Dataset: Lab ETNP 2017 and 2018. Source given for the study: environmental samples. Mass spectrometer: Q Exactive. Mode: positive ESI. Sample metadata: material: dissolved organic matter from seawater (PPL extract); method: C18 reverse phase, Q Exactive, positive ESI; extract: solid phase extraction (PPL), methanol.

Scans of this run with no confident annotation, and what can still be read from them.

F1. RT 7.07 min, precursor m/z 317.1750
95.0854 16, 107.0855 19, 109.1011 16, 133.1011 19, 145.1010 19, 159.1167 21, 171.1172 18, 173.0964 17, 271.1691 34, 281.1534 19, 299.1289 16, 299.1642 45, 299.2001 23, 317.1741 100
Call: C19H25O4+; most likely C19H24O4 as [M+H]+. No structure assigned.
Assigned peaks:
- 95.0854 = C7H11+
- 107.0855 = C8H11+
- 109.1011 = C8H13+
- 159.1167 = C12H15+ (loss of C7H10O4)
- 171.1172 = C13H15+ (loss of C6H10O4)
- 173.0964 = C12H13O+ (loss of C7H12O3)
- 271.1691 = C18H23O2+ (loss of CH2O2)
- 281.1534 = C19H21O2+ (loss of 2 H2O)
- 299.1642 = C19H23O3+ (loss of H2O)
- 317.1741 = precursor

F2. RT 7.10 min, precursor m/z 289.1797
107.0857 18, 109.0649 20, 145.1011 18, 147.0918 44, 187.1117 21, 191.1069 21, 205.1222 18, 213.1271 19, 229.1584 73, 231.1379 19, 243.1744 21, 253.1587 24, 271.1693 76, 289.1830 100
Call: Neutral losses: H2O to 271.1693, 2 H2O to 253.1587, CH2O2 to 243.1744, C2H4O2 to 229.1584. Low-mass fragments fit 109.0649 C7H9O+, 107.0857 C8H11+.

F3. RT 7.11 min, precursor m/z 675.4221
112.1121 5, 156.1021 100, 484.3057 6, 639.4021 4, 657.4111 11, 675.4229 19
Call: Neutral losses: H2O to 657.4111. Ranked ion formulas (unconfirmed): C37H59N2O9+ (96% of fragment height). If right, neutral C37H58N2O9, [M+H]+. Assuming C37H59N2O9+: main product ions: 657.4111 C37H57N2O8+, 639.4021 C37H55N2O7+, 484.3057 C29H42NO5+, 156.1021 C8H14NO2+, 112.1121 C7H14N+.

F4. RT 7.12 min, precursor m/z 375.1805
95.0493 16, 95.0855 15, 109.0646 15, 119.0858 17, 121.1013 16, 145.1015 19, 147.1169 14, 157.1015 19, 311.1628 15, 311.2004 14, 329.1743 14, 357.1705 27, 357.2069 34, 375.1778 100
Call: Neutral losses: H2O to 357.1705, CH2O2 to 329.1743. Low-mass fragments fit 157.1015 C12H13+, 147.1169 C11H15+, 119.0858 C9H11+, 109.0646 C7H9O+, 95.0855 C7H11+, 95.0493 C6H7O+.

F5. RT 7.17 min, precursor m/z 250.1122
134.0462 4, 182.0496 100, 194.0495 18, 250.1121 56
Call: [M+H]+ of C11H15N5S; best candidate, uncertain: N-(3-methylbut-2-enyl)-2-methylsulfanyl-7H-purin-6-amine, CSc1nc(NCC=C(C)C)c2[nH]cnc2n1.
Candidates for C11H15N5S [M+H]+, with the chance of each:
- N-(3-methylbut-2-enyl)-2-methylsulfanyl-7H-purin-6-amine, CSc1nc(NCC=C(C)C)c2[nH]cnc2n1: 0.61
- none of these: 0.39
Assigned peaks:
- 134.0462 = C5H4N5+ (loss of C6H12S)
- 182.0496 = C6H8N5S+ (loss of C5H8)
- 194.0495 = C7H8N5S+ (loss of C4H8)
- 250.1121 = precursor

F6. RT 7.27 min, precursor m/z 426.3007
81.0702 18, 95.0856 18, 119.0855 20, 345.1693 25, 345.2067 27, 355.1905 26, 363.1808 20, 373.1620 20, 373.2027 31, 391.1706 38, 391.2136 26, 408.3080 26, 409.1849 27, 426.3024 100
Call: Best ion formula, uncertain: C27H40NO3+.

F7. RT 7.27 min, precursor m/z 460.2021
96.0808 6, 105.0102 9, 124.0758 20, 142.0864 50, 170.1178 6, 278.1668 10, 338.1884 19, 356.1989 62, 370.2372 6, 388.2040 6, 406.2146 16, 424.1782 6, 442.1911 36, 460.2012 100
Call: Neutral losses: H2O to 442.1911. Low-mass fragments fit 170.1178 C9H16NO2+, 142.0864 C7H12NO2+, 124.0758 C7H10NO+, 96.0808 C6H10N+.

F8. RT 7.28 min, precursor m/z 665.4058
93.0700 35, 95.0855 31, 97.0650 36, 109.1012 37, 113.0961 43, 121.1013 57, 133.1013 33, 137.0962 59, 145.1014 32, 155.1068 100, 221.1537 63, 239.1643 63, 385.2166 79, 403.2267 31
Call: Best ion formula, uncertain: C40H57O8+.
Assigned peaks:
- 93.0700 = C7H9+
- 95.0855 = C7H11+
- 97.0650 = C6H9O+
- 109.1012 = C8H13+
- 113.0961 = C7H13O+
- 137.0962 = C9H13O+
- 155.1068 = C9H15O2+
- 221.1537 = C14H21O2+
- 239.1643 = C14H23O3+
- 385.2166 = C27H29O2+
- 403.2267 = C27H31O3+

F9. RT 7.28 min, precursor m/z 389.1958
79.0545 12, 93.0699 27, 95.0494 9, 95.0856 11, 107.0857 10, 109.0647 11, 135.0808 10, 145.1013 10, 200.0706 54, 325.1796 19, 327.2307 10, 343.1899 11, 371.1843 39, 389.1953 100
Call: Composition C22H29O6+; not identified further.
Assigned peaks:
- 79.0545 = C6H7+
- 93.0699 = C7H9+
- 95.0494 = C6H7O+
- 95.0856 = C7H11+
- 107.0857 = C8H11+
- 109.0647 = C7H9O+
- 135.0808 = C9H11O+
- 325.1796 = C21H25O3+ (loss of CH2O2 + H2O)
- 343.1899 = C21H27O4+ (loss of CH2O2)
- 371.1843 = C22H27O5+ (loss of H2O)
- 389.1953 = precursor

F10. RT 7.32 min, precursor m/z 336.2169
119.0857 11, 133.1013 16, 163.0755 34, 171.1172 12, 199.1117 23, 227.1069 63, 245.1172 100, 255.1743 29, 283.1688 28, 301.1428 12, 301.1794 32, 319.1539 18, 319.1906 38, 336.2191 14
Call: C19H30NO4+; most likely C19H26O4 as [M+NH4]+. No structure assigned.

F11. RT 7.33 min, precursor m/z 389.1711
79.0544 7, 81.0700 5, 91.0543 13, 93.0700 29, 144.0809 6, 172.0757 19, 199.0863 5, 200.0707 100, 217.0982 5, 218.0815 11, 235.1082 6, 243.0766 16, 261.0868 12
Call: Ranked ion formulas (unconfirmed): C20H25N2O6+ (93% of fragment height). If right, neutral C20H24N2O6, [M+H]+. Assuming C20H25N2O6+: main product ions: 261.0868 C13H13N2O4+, 243.0766 C13H11N2O3+, 235.1082 C12H15N2O3+, 218.0815 C12H12NO3+, 200.0707 C12H10NO2+, 199.0863 C12H11N2O+, 172.0757 C11H10NO+, 144.0809 C10H10N+, 93.0700 C7H9+, 91.0543 C7H7+, 81.0700 C6H9+, 79.0544 C6H7+.

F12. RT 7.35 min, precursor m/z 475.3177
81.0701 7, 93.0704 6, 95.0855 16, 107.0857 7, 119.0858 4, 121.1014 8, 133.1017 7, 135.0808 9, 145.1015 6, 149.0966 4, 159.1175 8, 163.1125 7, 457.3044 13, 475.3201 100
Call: Low-mass fragments fit 135.0808 C9H11O+, 119.0858 C9H11+, 107.0857 C8H11+, 95.0855 C7H11+, 93.0704 C7H9+, 81.0701 C6H9+.

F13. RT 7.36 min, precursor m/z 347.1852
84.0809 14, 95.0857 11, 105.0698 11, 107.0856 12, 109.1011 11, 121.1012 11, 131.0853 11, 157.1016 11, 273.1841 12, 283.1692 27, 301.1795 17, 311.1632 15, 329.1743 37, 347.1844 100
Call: Neutral losses: H2O to 329.1743, 2 H2O to 311.1632, CH2O2 to 301.1795, CH2O2 + H2O to 283.1692. Low-mass fragments fit 157.1016 C12H13+, 131.0853 C10H11+, 109.1011 C8H13+, 107.0856 C8H11+, 105.0698 C8H9+, 95.0857 C7H11+, 84.0809 C5H10N+.

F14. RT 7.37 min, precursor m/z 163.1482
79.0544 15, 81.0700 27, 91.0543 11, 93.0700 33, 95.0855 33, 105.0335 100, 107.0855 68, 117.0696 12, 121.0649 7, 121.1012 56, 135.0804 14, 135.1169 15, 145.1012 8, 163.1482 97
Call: Composition C12H19+; not identified further. May be an in-source fragment.
Assigned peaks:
- 79.0544 = C6H7+ (loss of C6H12)
- 81.0700 = C6H9+ (loss of C6H10)
- 91.0543 = C7H7+ (loss of C5H12)
- 93.0700 = C7H9+ (loss of C5H10)
- 95.0855 = C7H11+ (loss of C5H8)
- 107.0855 = C8H11+ (loss of C4H8)
- 135.1169 = C10H15+ (loss of C2H4)
- 163.1482 = precursor

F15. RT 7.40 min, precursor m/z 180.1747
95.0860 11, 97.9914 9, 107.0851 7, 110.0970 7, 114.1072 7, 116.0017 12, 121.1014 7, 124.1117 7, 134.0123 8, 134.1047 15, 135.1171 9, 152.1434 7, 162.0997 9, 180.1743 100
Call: Composition C12H22N+; not identified further. May be an in-source fragment.

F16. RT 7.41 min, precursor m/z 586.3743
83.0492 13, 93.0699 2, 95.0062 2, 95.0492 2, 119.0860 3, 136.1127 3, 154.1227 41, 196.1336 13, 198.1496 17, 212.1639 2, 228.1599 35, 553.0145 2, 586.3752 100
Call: Low-mass fragments fit 154.1227 C9H16NO+, 119.0860 C9H11+, 83.0492 C5H7O+.

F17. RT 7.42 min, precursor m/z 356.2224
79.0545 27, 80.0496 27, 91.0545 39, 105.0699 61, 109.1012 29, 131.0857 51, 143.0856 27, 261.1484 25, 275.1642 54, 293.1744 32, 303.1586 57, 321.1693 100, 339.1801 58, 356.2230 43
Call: Best ion formula, uncertain: C22H30NO3+. A better scan would help confirm this.
Assigned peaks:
- 79.0545 = C6H7+
- 80.0496 = C5H6N+
- 91.0545 = C7H7+
- 105.0699 = C8H9+
- 109.1012 = C8H13+
- 131.0857 = C10H11+
- 143.0856 = C11H11+
- 261.1484 = C16H21O3+ (loss of C6H9N)
- 275.1642 = C17H23O3+ (loss of C5H7N)
- 356.2230 = precursor

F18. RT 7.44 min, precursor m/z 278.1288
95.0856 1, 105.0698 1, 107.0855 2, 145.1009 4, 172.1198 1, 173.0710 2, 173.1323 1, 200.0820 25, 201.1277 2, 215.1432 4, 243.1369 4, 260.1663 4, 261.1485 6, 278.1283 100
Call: [M+H]+ of C17H15N3O; best candidate, uncertain: Coelenteramine, Nc1ncc(-c2ccc(O)cc2)nc1Cc1ccccc1. Likely class: Phenols.
Candidates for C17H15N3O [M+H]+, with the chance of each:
- Coelenteramine, Nc1ncc(-c2ccc(O)cc2)nc1Cc1ccccc1: 0.58
- none of these: 0.42
Assigned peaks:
- 95.0856 = C7H11+ (loss of C10H5N3O)
- 105.0698 = C8H9+ (loss of C9H7N3O)
- 107.0855 = C8H11+ (loss of C9H5N3O)
- 173.0710 = C10H9N2O+ (loss of C7H7N)
- 200.0820 = C11H10N3O+ (loss of C6H6)
- 278.1283 = precursor

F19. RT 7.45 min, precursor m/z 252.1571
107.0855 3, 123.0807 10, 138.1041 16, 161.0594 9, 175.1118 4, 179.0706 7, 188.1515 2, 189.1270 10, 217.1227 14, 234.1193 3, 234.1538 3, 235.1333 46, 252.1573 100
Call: Composition C12H23NNaO3+; not identified further. This ion alone may not settle the call.

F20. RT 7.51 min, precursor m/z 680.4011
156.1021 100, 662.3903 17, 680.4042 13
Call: Best ion formula, uncertain: C36H58NO11+.
Assigned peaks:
- 156.1021 = C8H14NO2+
- 662.3903 = C36H56NO10+ (loss of H2O)
- 680.4042 = precursor

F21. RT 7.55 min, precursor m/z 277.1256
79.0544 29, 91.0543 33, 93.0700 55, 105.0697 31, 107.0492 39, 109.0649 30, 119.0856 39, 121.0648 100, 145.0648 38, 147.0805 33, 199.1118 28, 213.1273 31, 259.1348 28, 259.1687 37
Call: Best ion formula, uncertain: C16H21O2S+. This ion alone may not settle the call.
Assigned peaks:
- 79.0544 = C6H7+ (loss of C10H14O2S)
- 91.0543 = C7H7+ (loss of C9H14O2S)
- 93.0700 = C7H9+ (loss of C9H12O2S)
- 105.0697 = C8H9+ (loss of C8H12O2S)
- 107.0492 = C7H7O+ (loss of C9H14OS)
- 109.0649 = C7H9O+ (loss of C9H12OS)
- 119.0856 = C9H11+ (loss of C7H10O2S)
- 121.0648 = C8H9O+ (loss of C8H12OS)
- 145.0648 = C10H9O+ (loss of C6H12OS)
- 147.0805 = C10H11O+ (loss of C6H10OS)
- 199.1118 = C14H15O+ (loss of C2H6OS)
- 213.1273 = C15H17O+ (loss of CH4OS)

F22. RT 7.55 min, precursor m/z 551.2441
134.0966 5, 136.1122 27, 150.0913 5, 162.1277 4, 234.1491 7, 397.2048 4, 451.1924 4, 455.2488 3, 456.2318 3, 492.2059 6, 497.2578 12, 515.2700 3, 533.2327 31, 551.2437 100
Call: Neutral losses: H2O to 533.2327. Low-mass fragments fit 162.1277 C11H16N+, 150.0913 C9H12NO+, 136.1122 C9H14N+, 134.0966 C9H12N+. Ranked ion formulas (unconfirmed): C29H41Cl2N2O4+ (96% of fragment height).

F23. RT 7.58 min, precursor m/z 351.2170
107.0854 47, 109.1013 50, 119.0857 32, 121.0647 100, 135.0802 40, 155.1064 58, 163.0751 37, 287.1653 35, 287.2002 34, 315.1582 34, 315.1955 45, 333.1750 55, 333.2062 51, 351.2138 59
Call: Neutral losses: H2O to 333.2062, 2 H2O to 315.1955, CH2O2 + H2O to 287.2002. Low-mass fragments fit 155.1064 C9H15O2+, 135.0802 C9H11O+, 121.0647 C8H9O+, 119.0857 C9H11+, 109.1013 C8H13+, 107.0854 C8H11+.

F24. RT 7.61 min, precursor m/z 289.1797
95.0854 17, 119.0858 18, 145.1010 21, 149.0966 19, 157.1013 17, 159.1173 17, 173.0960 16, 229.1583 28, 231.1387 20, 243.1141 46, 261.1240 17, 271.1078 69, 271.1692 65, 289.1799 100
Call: Composition C18H25O3+; not identified further.
Candidates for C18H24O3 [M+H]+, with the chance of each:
- CC(=O)C=CC=C(C)C=CC1=C(C)C(=O)C(O)CC1(C)C: 0.13
- CC12CCC3C(CCC45CC(=O)CCC34O5)C1CCC2=O: 0.05
- none of these: 0.82
Assigned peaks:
- 95.0854 = C7H11+ (loss of C11H14O3)
- 119.0858 = C9H11+ (loss of C9H14O3)
- 149.0966 = C10H13O+ (loss of C8H12O2)
- 157.1013 = C12H13+ (loss of C6H12O3)
- 159.1173 = C12H15+ (loss of C6H10O3)
- 173.0960 = C12H13O+ (loss of C6H12O2)
- 229.1583 = C16H21O+ (loss of C2H4O2)
- 231.1387 = C15H19O2+ (loss of C3H6O)
- 271.1692 = C18H23O2+ (loss of H2O)
- 289.1799 = precursor

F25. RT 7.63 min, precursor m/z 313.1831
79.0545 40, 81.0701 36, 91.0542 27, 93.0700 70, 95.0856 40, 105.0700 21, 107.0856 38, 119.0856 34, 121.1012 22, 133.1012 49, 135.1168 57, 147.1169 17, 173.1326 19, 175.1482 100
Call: C17H29O3S+; most likely C17H28O3S as [M+H]+. No structure assigned.
Assigned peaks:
- 79.0545 = C6H7+
- 81.0701 = C6H9+
- 91.0542 = C7H7+
- 93.0700 = C7H9+
- 95.0856 = C7H11+
- 105.0700 = C8H9+
- 107.0856 = C8H11+
- 119.0856 = C9H11+ (loss of C8H18O3S)
- 135.1168 = C10H15+ (loss of C7H14O3S)
- 147.1169 = C11H15+ (loss of C6H14O3S)
- 173.1326 = C13H17+ (loss of C4H12O3S)
- 175.1482 = C13H19+ (loss of C4H10O3S)

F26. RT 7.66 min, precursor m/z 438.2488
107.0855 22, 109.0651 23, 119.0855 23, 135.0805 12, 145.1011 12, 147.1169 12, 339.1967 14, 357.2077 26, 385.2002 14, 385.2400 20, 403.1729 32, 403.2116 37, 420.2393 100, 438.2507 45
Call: Best ion formula, uncertain: C23H36NO7+.
Assigned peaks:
- 107.0855 = C8H11+
- 109.0651 = C7H9O+
- 119.0855 = C9H11+
- 135.0805 = C9H11O+
- 147.1169 = C11H15+
- 385.2002 = C23H29O5+ (loss of 2 H2O + NH3)
- 403.2116 = C23H31O6+ (loss of H2O + NH3)
- 420.2393 = C23H34NO6+ (loss of H2O)
- 438.2507 = precursor

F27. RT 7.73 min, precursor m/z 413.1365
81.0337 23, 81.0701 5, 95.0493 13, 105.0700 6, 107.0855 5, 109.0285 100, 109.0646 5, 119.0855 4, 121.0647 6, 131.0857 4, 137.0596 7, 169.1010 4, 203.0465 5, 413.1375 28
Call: Ranked ion formulas (unconfirmed): C19H26O8P+ (93% of fragment height); C20H26ClO7+ (93% of fragment height). If right, neutral C19H25O8P, [M+H]+. Assuming C19H26O8P+: main product ions: 203.0465 C8H12O4P+, 169.1010 C13H13+, 137.0596 C8H9O2+, 131.0857 C10H11+, 121.0647 C8H9O+, 119.0855 C9H11+, 109.0646 C7H9O+, 109.0285 C6H5O2+, 107.0855 C8H11+, 105.0700 C8H9+, 95.0493 C6H7O+, 81.0701 C6H9+, 81.0337 C5H5O+.

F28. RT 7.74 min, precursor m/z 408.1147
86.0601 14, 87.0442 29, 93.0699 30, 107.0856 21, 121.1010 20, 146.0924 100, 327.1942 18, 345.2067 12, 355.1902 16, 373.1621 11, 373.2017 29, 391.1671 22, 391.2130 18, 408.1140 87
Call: Low-mass fragments fit 146.0924 C5H12N3O2+, 107.0856 C8H11+, 93.0699 C7H9+, 87.0442 C4H7O2+, 86.0601 C4H8NO+.

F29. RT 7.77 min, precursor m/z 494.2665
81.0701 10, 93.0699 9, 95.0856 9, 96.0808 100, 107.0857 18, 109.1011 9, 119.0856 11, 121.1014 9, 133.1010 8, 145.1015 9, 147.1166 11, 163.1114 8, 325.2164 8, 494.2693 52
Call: Low-mass fragments fit 163.1114 C11H15O+, 147.1166 C11H15+, 119.0856 C9H11+, 109.1011 C8H13+, 107.0857 C8H11+, 96.0808 C6H10N+, 95.0856 C7H11+, 93.0699 C7H9+, 81.0701 C6H9+. Ranked ion formulas (unconfirmed): C26H41NO6P+ (96% of fragment height).
